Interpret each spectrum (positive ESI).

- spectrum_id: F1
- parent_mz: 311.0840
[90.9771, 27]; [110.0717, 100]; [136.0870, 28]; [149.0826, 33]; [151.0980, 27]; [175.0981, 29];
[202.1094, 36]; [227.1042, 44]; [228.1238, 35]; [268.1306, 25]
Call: No annotation. tR 12.1 min.

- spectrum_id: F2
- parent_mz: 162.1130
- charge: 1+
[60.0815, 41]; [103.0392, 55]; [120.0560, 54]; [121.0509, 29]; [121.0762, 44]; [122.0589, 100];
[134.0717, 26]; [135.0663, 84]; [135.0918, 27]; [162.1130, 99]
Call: Ion formula C7H16NO3+; adduct and structure open. A better scan would help confirm this. tR 12.1 min.

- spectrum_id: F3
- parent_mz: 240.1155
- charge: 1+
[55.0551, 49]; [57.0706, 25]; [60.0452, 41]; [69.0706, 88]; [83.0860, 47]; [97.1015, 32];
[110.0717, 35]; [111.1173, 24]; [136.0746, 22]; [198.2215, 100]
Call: Fragments with one fitting formula: 111.1173 C8H15+, 97.1015 C7H13+, 83.0860 C6H11+, 69.0706 C5H9+, 60.0452 C2H6NO+, 57.0706 C4H9+, 55.0551 C4H7+. tR 12.1 min.

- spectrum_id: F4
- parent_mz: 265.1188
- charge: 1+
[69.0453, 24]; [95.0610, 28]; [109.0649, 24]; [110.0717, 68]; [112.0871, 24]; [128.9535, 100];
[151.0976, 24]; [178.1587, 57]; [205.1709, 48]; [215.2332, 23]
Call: Ion formula probably C13H17N2O4+. A better scan would help confirm this. tR 12.1 min.

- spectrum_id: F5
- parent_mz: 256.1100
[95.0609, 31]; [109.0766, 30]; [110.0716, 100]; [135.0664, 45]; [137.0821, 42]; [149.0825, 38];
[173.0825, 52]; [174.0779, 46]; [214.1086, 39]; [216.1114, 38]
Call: Likely inorganic or metal-containing ion. A better scan would help confirm this. tR 12.1 min.

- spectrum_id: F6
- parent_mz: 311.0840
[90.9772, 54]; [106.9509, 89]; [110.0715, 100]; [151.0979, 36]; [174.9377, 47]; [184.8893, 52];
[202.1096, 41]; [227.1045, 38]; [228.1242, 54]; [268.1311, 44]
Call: No annotation. tR 12.1 min.

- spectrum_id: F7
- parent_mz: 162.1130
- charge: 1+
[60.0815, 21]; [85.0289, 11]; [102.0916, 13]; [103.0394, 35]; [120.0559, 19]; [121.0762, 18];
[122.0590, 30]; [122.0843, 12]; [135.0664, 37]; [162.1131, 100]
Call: Ion formula C7H16NO3+; adduct and structure open. tR 12.1 min.

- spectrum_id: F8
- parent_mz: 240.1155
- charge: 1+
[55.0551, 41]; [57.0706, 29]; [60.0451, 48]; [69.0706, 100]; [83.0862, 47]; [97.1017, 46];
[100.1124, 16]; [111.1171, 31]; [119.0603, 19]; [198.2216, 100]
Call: C13H19ClNO+; most likely C13H18ClNO as [M+H]+. No structure assigned. A better scan would help confirm this. tR 12.1 min.
Peak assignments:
111.1171 = C8H15+
100.1124 = C6H14N+
97.1017 = C7H13+
83.0862 = C6H11+
69.0706 = C5H9+
60.0451 = C2H6NO+
57.0706 = C4H9+
55.0551 = C4H7+

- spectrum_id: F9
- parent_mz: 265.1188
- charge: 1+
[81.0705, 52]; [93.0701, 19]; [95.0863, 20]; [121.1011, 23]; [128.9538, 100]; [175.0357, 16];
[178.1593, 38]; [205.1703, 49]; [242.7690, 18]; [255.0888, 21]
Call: Ion formula probably C13H17N2O4+. A better scan would help confirm this. tR 12.1 min.

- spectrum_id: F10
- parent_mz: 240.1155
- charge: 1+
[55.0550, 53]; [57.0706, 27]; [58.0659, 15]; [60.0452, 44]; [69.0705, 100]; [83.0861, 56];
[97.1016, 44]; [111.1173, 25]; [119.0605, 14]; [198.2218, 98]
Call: C13H19ClNO+; most likely C13H18ClNO as [M+H]+. No structure assigned. A better scan would help confirm this. tR 12.1 min.
Peak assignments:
111.1173 = C8H15+
97.1016 = C7H13+
83.0861 = C6H11+
69.0705 = C5H9+
60.0452 = C2H6NO+
58.0659 = C3H8N+
57.0706 = C4H9+
55.0550 = C4H7+

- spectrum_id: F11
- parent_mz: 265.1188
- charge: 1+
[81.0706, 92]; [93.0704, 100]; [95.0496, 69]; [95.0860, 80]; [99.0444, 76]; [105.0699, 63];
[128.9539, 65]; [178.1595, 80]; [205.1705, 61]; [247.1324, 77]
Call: Ion formula probably C13H17N2O4+. A better scan would help confirm this. tR 12.1 min.
Peak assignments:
105.0699 = C8H9+
99.0444 = C5H7O2+
95.0860 = C7H11+
95.0496 = C6H7O+
93.0704 = C7H9+
81.0706 = C6H9+

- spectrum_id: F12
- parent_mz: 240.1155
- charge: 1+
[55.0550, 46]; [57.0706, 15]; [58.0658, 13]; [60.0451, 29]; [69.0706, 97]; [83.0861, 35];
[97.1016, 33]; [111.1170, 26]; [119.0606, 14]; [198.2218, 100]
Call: C13H19ClNO+; most likely C13H18ClNO as [M+H]+. No structure assigned. A better scan would help confirm this. tR 12.1 min.
Peak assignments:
111.1170 = C8H15+
97.1016 = C7H13+
83.0861 = C6H11+
69.0706 = C5H9+
60.0451 = C2H6NO+
58.0658 = C3H8N+
57.0706 = C4H9+
55.0550 = C4H7+

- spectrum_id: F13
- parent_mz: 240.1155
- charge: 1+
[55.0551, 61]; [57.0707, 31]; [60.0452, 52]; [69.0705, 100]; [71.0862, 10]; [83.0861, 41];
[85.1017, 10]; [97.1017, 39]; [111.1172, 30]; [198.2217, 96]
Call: C13H19ClNO+; most likely C13H18ClNO as [M+H]+. No structure assigned. A better scan would help confirm this. tR 12.1 min.
Peak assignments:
111.1172 = C8H15+
97.1017 = C7H13+
85.1017 = C6H13+
83.0861 = C6H11+
71.0862 = C5H11+
69.0705 = C5H9+
60.0452 = C2H6NO+
57.0707 = C4H9+
55.0551 = C4H7+

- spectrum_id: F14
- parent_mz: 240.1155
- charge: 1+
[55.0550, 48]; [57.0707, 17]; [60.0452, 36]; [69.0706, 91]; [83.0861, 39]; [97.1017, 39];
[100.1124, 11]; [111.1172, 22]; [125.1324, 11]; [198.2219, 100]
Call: C13H19ClNO+; most likely C13H18ClNO as [M+H]+. No structure assigned. A better scan would help confirm this. tR 12.1 min.
Peak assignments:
125.1324 = C9H17+
111.1172 = C8H15+
100.1124 = C6H14N+
97.1017 = C7H13+
83.0861 = C6H11+
69.0706 = C5H9+
60.0452 = C2H6NO+
57.0707 = C4H9+
55.0550 = C4H7+

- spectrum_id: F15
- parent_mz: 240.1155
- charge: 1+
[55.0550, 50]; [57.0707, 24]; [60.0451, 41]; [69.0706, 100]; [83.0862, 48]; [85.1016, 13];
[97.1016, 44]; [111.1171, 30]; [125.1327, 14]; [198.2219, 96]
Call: C13H19ClNO+; most likely C13H18ClNO as [M+H]+. No structure assigned. A better scan would help confirm this. tR 12.1 min.
Peak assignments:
125.1327 = C9H17+
111.1171 = C8H15+
97.1016 = C7H13+
85.1016 = C6H13+
83.0862 = C6H11+
69.0706 = C5H9+
60.0451 = C2H6NO+
57.0707 = C4H9+
55.0550 = C4H7+

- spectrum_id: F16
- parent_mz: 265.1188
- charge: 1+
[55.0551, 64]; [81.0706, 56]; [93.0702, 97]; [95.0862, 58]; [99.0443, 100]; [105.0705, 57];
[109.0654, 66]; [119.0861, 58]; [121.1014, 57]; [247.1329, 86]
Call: Ion formula probably C13H17N2O4+. A better scan would help confirm this. tR 12.1 min.
Peak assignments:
121.1014 = C9H13+
119.0861 = C9H11+
109.0654 = C7H9O+
105.0705 = C8H9+
99.0443 = C5H7O2+
95.0862 = C7H11+
93.0702 = C7H9+
81.0706 = C6H9+
55.0551 = C4H7+

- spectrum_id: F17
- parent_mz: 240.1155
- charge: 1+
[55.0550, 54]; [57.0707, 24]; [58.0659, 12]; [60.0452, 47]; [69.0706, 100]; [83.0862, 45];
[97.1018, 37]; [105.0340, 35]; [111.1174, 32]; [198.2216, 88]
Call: C13H19ClNO+; most likely C13H18ClNO as [M+H]+. No structure assigned. A better scan would help confirm this. tR 12.1 min.
Peak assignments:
111.1174 = C8H15+
105.0340 = C7H5O+
97.1018 = C7H13+
83.0862 = C6H11+
69.0706 = C5H9+
60.0452 = C2H6NO+
58.0659 = C3H8N+
57.0707 = C4H9+
55.0550 = C4H7+

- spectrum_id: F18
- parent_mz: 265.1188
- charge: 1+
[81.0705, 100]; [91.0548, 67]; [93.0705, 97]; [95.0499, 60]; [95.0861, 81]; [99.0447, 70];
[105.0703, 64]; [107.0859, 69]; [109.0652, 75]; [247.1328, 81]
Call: Ion formula probably C13H17N2O4+. A better scan would help confirm this. tR 12.1 min.
Chance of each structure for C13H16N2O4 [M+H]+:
Phenylacetylglutamine, NC(=O)CCC(NC(=O)Cc1ccccc1)C(=O)O (0.17)
something else (0.83)
Peak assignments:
109.0652 = C7H9O+
107.0859 = C8H11+
105.0703 = C8H9+
99.0447 = C5H7O2+
95.0861 = C7H11+
95.0499 = C6H7O+
93.0705 = C7H9+
91.0548 = C7H7+
81.0705 = C6H9+

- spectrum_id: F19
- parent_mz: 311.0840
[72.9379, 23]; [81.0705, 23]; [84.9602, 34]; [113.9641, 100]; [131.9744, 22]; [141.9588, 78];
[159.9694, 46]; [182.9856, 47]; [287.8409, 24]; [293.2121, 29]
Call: Fragments with one fitting formula: 81.0705 C6H9+. tR 12.1 min.

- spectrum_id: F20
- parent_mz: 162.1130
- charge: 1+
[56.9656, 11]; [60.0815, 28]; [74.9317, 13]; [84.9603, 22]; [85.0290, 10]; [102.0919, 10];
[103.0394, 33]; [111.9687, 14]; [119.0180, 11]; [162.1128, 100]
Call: Ion formula C7H16NO3+; adduct and structure open. tR 12.1 min.

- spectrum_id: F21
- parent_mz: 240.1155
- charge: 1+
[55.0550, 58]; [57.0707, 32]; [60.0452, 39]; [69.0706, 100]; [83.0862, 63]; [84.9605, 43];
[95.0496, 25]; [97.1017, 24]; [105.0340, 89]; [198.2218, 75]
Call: C13H19ClNO+; most likely C13H18ClNO as [M+H]+. No structure assigned. A better scan would help confirm this. tR 12.1 min.
Peak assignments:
105.0340 = C7H5O+
97.1017 = C7H13+
95.0496 = C6H7O+
83.0862 = C6H11+
69.0706 = C5H9+
60.0452 = C2H6NO+
57.0707 = C4H9+
55.0550 = C4H7+

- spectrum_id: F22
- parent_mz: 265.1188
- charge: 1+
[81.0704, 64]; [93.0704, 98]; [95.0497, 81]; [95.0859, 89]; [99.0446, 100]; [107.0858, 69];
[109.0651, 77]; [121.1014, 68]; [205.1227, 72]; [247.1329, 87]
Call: Ion formula probably C13H17N2O4+. A better scan would help confirm this. tR 12.1 min.
Chance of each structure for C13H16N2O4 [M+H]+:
Phenylacetylglutamine, NC(=O)CCC(NC(=O)Cc1ccccc1)C(=O)O (0.17)
something else (0.83)
Peak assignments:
121.1014 = C9H13+
109.0651 = C7H9O+
107.0858 = C8H11+
99.0446 = C5H7O2+
95.0859 = C7H11+
95.0497 = C6H7O+
93.0704 = C7H9+
81.0704 = C6H9+

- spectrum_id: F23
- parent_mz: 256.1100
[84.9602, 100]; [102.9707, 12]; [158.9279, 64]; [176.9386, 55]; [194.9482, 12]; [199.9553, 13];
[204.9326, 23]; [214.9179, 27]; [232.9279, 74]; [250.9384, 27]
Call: Likely inorganic or metal-containing ion. tR 12.1 min.

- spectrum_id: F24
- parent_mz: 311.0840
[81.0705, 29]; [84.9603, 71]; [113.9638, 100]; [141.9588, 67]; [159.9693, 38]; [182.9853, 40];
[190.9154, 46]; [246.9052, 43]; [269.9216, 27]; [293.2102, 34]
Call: Fragments with one fitting formula: 81.0705 C6H9+. tR 12.1 min.

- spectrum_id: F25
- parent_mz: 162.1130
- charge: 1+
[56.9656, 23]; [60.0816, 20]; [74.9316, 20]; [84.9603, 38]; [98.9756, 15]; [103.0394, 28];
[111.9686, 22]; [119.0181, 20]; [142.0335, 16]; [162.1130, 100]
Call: Ion formula probably C7H16NO3+. tR 12.1 min.

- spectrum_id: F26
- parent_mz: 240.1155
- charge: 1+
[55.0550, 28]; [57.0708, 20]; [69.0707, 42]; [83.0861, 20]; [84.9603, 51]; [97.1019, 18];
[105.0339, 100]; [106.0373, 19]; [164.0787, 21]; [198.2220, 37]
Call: Ion formula probably C13H19ClNO+. A better scan would help confirm this. tR 12.2 min.
Chance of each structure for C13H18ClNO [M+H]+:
N-(6-chlorohexyl)benzamide, O=C(NCCCCCCCl)c1ccccc1 (0.22)
something else (0.78)
Peak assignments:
105.0339 = C7H5O+
97.1019 = C7H13+
83.0861 = C6H11+
69.0707 = C5H9+
57.0708 = C4H9+
55.0550 = C4H7+

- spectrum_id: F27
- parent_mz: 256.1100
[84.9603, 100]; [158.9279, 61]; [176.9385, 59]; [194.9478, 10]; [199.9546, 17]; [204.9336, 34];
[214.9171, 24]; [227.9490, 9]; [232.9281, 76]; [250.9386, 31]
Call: Likely inorganic or metal-containing ion. tR 12.2 min.

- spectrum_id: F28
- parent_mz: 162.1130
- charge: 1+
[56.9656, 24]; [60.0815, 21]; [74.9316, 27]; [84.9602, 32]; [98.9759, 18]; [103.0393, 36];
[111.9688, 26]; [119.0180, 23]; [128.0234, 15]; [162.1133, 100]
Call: Ion formula probably C7H16NO3+. Much of the strong signal is not assigned to this ion. tR 12.2 min.

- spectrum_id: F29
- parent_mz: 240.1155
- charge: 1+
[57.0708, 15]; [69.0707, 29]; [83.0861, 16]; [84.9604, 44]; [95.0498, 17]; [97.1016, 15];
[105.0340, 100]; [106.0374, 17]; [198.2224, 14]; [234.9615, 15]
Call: C13H19ClNO+; most likely C13H18ClNO as [M+H]+. No structure assigned. A better scan would help confirm this. tR 12.2 min.
Peak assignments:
105.0340 = C7H5O+
97.1016 = C7H13+
95.0498 = C6H7O+
83.0861 = C6H11+
69.0707 = C5H9+
57.0708 = C4H9+

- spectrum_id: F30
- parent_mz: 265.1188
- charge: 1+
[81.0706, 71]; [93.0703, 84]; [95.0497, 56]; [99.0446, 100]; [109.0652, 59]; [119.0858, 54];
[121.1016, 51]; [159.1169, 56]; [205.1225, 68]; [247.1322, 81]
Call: Ion formula probably C13H17N2O4+. A better scan would help confirm this. tR 12.2 min.
Chance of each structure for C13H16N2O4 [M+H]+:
Phenylacetylglutamine, NC(=O)CCC(NC(=O)Cc1ccccc1)C(=O)O (0.17)
something else (0.83)
Peak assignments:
159.1169 = C12H15+
121.1016 = C9H13+
119.0858 = C9H11+
109.0652 = C7H9O+
99.0446 = C5H7O2+
95.0497 = C6H7O+
93.0703 = C7H9+
81.0706 = C6H9+

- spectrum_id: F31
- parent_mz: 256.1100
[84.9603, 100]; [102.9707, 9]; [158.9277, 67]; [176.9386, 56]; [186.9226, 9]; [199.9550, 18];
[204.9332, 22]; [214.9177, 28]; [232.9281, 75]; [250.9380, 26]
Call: Likely inorganic or metal-containing ion. tR 12.2 min.

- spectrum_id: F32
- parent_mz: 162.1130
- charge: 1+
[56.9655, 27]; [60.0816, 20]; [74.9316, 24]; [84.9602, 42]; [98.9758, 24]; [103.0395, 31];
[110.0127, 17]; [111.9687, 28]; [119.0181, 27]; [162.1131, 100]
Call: Ion formula probably C7H16NO3+. Much of the strong signal is not assigned to this ion. tR 12.2 min.

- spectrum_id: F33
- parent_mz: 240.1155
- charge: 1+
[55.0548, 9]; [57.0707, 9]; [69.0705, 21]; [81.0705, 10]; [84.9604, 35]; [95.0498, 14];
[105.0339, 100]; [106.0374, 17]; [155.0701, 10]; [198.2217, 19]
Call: Ion formula probably C13H19ClNO+. A better scan would help confirm this. tR 12.2 min.
Peak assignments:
105.0339 = C7H5O+
95.0498 = C6H7O+
81.0705 = C6H9+
69.0705 = C5H9+
57.0707 = C4H9+
55.0548 = C4H7+

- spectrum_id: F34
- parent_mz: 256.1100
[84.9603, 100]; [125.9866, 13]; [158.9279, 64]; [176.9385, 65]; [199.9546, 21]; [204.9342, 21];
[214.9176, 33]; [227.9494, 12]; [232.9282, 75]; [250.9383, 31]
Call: Likely inorganic or metal-containing ion. tR 12.2 min.

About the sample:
Acquired on: Q Exactive Plus
Study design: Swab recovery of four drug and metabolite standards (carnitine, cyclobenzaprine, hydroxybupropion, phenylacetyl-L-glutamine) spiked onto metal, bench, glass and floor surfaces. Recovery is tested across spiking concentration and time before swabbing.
Run type: blank
Dataset: Swabbing Project Massive Documents data
Accession: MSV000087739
